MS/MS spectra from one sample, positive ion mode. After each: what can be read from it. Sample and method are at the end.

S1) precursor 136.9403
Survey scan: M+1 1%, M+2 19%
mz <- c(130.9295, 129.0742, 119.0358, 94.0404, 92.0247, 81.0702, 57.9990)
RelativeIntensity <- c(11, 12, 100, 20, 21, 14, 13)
No annotation. RT 6.0 min. Collision energy 35.

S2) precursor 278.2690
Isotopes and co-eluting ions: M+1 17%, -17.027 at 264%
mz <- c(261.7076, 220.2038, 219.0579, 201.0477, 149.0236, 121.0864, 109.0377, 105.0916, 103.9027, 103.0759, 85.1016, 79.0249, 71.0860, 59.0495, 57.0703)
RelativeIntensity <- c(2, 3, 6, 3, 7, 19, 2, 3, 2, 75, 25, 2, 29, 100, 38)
Tentatively 1-[2-(2-methoxyethoxy)ethoxy]decane, CCCCCCCCCCOCCOCCOC or a related isomer (C15H32O3, [M+NH4]+). Class: Organooxygen compounds. Confidence 0.52. RT 6.0 min. Collision energy 35.
Chance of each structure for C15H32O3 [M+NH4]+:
  1-[2-(2-methoxyethoxy)ethoxy]decane, CCCCCCCCCCOCCOCCOC, p=0.52
  2-(1-decoxypropan-2-yloxy)ethanol, CCCCCCCCCCOCC(C)OCCO, p=0.04
  something else, p=0.44
Assigned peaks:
  57.0703 C4H9+
  59.0495 C3H7O+
  71.0860 C5H11+
  85.1016 C6H13+ (loss of C9H23NO3)
  103.0759 C5H11O2+ (loss of C10H25NO)
  121.0864 C5H13O3+ (loss of C10H23N)

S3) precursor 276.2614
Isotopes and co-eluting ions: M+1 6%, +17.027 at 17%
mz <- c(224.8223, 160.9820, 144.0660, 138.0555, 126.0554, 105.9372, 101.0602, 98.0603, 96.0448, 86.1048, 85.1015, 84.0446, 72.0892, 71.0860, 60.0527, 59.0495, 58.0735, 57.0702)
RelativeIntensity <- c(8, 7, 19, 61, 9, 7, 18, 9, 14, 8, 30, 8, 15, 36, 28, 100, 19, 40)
Ion C16H35O3+, likely [M+H]+ of C16H34O3; structure open. The selected precursor is its M+1 isotope peak. Confidence 0.89. RT 6.1 min. Collision energy 35.

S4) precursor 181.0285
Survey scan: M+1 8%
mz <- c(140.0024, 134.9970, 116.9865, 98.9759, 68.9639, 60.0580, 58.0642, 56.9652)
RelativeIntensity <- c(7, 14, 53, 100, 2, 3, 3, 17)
Likely inorganic or metal-containing ion. Confidence 0.80. RT 6.1 min. Collision energy 35.

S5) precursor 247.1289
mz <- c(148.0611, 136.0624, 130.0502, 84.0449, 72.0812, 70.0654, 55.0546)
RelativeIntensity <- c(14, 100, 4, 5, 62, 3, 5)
Best ion formula, uncertain: C10H19N2O5+. A better scan would help confirm this. The spectrum may be mixed. RT 6.1 min. Collision energy 35.

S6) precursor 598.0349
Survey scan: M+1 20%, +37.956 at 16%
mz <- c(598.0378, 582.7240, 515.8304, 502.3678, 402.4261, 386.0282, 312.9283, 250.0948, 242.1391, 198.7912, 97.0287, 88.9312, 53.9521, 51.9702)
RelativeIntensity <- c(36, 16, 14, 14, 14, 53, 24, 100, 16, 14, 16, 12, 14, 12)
Tentatively Adenosine 5'-diphosphoribose, Nc1ncnc2c1ncn2C1OC(COP(=O)(O)OP(=O)(O)OCC2OC(O)C(O)C2O)C(O)C1O or a related isomer (C15H23N5O14P2, [M+K]+). A better scan would help confirm this. Confidence 0.69. RT 6.1 min. Collision energy 35.
Chance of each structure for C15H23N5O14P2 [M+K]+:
  Adenosine 5'-diphosphoribose, Nc1ncnc2c1ncn2C1OC(COP(=O)(O)OP(=O)(O)OCC2OC(O)C(O)C2O)C(O)C1O, p=0.23
  2'-(5-phosphoribosyl)-5'-AMP, Nc1ncnc2c1ncn2C1OC(COP(=O)(O)O)C(O)C1OC1OC(COP(=O)(O)O)C(O)C1O, p=0.07
  something else, p=0.70
Assigned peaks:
  97.0287 C5H5O2+
  250.0948 C10H12N5O3+
  598.0378 C15H23KN5O14P2+ (precursor)

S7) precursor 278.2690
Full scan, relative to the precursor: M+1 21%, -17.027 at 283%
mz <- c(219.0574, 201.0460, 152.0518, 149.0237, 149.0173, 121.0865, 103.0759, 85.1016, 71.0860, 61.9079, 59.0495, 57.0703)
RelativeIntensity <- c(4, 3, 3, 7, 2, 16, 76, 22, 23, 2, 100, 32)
Tentatively 1-[2-(2-methoxyethoxy)ethoxy]decane, CCCCCCCCCCOCCOCCOC or a related isomer (C15H32O3, [M+NH4]+). Confidence 0.52. RT 6.1 min. Collision energy 35.
Chance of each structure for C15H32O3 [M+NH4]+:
  1-[2-(2-methoxyethoxy)ethoxy]decane, CCCCCCCCCCOCCOCCOC, p=0.52
  2-(1-decoxypropan-2-yloxy)ethanol, CCCCCCCCCCOCC(C)OCCO, p=0.04
  something else, p=0.44
Assigned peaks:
  57.0703 C4H9+
  59.0495 C3H7O+
  71.0860 C5H11+
  85.1016 C6H13+ (loss of C9H23NO3)
  103.0759 C5H11O2+ (loss of C10H25NO)
  121.0865 C5H13O3+ (loss of C10H23N)

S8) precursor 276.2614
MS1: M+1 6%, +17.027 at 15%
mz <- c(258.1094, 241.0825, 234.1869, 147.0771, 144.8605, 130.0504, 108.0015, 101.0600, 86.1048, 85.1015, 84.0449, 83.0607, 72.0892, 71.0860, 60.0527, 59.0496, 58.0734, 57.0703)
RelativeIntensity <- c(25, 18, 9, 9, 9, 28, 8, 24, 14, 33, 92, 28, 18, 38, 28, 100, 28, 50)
The ion is C16H35O3+. The selected precursor is its M+1 isotope peak. RT 6.1 min. Collision energy 35.

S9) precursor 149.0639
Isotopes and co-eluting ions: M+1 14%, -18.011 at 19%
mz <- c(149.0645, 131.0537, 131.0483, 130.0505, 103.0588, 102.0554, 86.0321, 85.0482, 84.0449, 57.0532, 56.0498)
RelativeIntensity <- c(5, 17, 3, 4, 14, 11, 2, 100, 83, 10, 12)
The ion is C5H10NO4+. The selected precursor is its M+1 isotope peak. RT 6.2 min. Collision energy 35.

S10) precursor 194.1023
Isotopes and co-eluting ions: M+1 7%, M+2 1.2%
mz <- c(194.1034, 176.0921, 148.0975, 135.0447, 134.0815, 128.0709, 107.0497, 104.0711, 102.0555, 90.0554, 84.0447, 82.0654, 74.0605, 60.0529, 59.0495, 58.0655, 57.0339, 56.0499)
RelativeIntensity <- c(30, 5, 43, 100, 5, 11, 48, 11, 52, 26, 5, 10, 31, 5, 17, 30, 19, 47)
The ion is C7H16NO5+. Confidence 0.98. RT 6.2 min. Collision energy 35.
Assigned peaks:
  56.0499 C3H6N+ (loss of C4H10O5)
  57.0339 C3H5O+ (loss of C4H11NO4)
  58.0655 C3H8N+ (loss of C4H8O5)
  59.0495 C3H7O+ (loss of C4H9NO4)
  74.0605 C3H8NO+ (loss of C4H8O4)
  82.0654 C5H8N+ (loss of C2H8O5)
  84.0447 C4H6NO+ (loss of C3H10O4)
  90.0554 C3H8NO2+ (loss of C4H8O3)
  102.0555 C4H8NO2+ (loss of C3H8O3)
  104.0711 C4H10NO2+ (loss of C3H6O3)
  128.0709 C6H10NO2+ (loss of CH6O3)
  134.0815 C5H12NO3+ (loss of C2H4O2)
  148.0975 C6H14NO3+ (loss of CH2O2)
  176.0921 C7H14NO4+ (loss of H2O)
  194.1034 C7H16NO5+ (precursor)

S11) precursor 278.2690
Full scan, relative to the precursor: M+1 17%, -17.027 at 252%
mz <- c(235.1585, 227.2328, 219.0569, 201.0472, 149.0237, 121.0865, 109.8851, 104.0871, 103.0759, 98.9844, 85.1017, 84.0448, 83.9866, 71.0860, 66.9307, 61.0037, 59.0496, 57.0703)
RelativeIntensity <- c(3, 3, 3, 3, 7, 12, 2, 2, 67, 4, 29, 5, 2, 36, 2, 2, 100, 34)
Tentatively 1-[2-(2-methoxyethoxy)ethoxy]decane, CCCCCCCCCCOCCOCCOC or a related isomer (C15H32O3, [M+NH4]+). Class: Organooxygen compounds. Confidence 0.52. RT 6.2 min. Collision energy 35.
Chance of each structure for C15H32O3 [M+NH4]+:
  1-[2-(2-methoxyethoxy)ethoxy]decane, CCCCCCCCCCOCCOCCOC, p=0.52
  2-(1-decoxypropan-2-yloxy)ethanol, CCCCCCCCCCOCC(C)OCCO, p=0.04
  something else, p=0.44
Assigned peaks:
  57.0703 C4H9+
  59.0496 C3H7O+
  71.0860 C5H11+
  85.1017 C6H13+ (loss of C9H23NO3)
  103.0759 C5H11O2+ (loss of C10H25NO)
  121.0865 C5H13O3+ (loss of C10H23N)

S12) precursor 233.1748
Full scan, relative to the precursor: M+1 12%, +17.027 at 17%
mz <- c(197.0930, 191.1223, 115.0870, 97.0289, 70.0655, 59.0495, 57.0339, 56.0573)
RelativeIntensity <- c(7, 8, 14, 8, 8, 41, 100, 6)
Best ion formula, uncertain: C12H25O4+. Confidence 0.84. RT 6.2 min. Collision energy 35.
Assigned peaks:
  57.0339 C3H5O+ (loss of C9H20O3)
  59.0495 C3H7O+ (loss of C9H18O3)
  97.0289 C5H5O2+ (loss of C7H20O2)

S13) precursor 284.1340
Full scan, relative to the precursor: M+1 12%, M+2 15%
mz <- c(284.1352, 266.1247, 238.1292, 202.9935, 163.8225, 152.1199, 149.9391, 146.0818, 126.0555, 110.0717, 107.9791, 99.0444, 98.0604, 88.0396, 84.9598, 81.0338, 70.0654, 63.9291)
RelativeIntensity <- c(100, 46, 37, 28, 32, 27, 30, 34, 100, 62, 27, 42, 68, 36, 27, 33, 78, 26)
Ion C10H22NO8+, likely [M+H]+ of C10H21NO8; structure open. A better scan would help confirm this. Confidence 0.92. RT 6.2 min. Collision energy 35.
Assigned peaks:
  70.0654 C4H8N+
  81.0338 C5H5O+
  88.0396 C3H6NO2+ (loss of C7H16O6)
  98.0604 C5H8NO+ (loss of C5H14O7)
  99.0444 C5H7O2+ (loss of C5H15NO6)
  126.0555 C6H8NO2+ (loss of C4H14O6)
  146.0818 C6H12NO3+ (loss of C4H10O5)
  238.1292 C9H20NO6+ (loss of CH2O2)
  266.1247 C10H20NO7+ (loss of H2O)
  284.1352 C10H22NO8+ (precursor)

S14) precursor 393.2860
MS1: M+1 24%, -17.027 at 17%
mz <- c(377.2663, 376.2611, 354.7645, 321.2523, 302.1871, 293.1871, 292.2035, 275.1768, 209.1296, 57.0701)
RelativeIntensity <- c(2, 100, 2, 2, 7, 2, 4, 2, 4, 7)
Tentatively CC(C)(C)C(=O)Nc1cc(NC(=O)C(C)(C)C)cc(NC(=O)C(C)(C)C)c1 or a related isomer (C21H33N3O3, [M+NH4]+). Confidence 0.51. RT 6.2 min. Collision energy 35.
Chance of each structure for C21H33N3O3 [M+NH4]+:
  CC(C)(C)C(=O)Nc1cc(NC(=O)C(C)(C)C)cc(NC(=O)C(C)(C)C)c1, p=0.36
  something else, p=0.64
Assigned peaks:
  57.0701 C4H9+
  209.1296 C11H17N2O2+ (loss of C10H20N2O)
  376.2611 C21H34N3O3+ (loss of NH3)

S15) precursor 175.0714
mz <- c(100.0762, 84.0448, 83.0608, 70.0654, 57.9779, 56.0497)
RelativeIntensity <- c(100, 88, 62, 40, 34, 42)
Ion C6H11N2O4+, likely [M+H]+ of C6H10N2O4; structure open. Confidence 0.73. The spectrum may be mixed. RT 6.3 min. Collision energy 35.
Chance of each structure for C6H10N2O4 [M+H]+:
  2-amino-5-formamido-5-oxopentanoic acid, NC(CCC(=O)NC=O)C(=O)O, p=0.24
  4-aminopyrrolidine-2,4-dicarboxylic acid, NC1(C(=O)O)CNC(C(=O)O)C1, p=0.12
  3,6-diamino-2,6-dioxohexanoic acid, NC(=O)CCC(N)C(=O)C(=O)O, p=0.04
  something else, p=0.60
Assigned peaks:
  56.0497 C3H6N+ (loss of C3H5NO4)
  70.0654 C4H8N+ (loss of C2H3NO4)
  83.0608 C4H7N2+ (loss of C2H4O4)
  84.0448 C4H6NO+ (loss of C2H5NO3)
  100.0762 C5H10NO+ (loss of CHNO3)

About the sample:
Sample origin: Vibrio cholerae
Instrument: Thermo Fusion Orbitrap
Method: hilic pos
Strain: N16961 background
Material: bacterial cells
Run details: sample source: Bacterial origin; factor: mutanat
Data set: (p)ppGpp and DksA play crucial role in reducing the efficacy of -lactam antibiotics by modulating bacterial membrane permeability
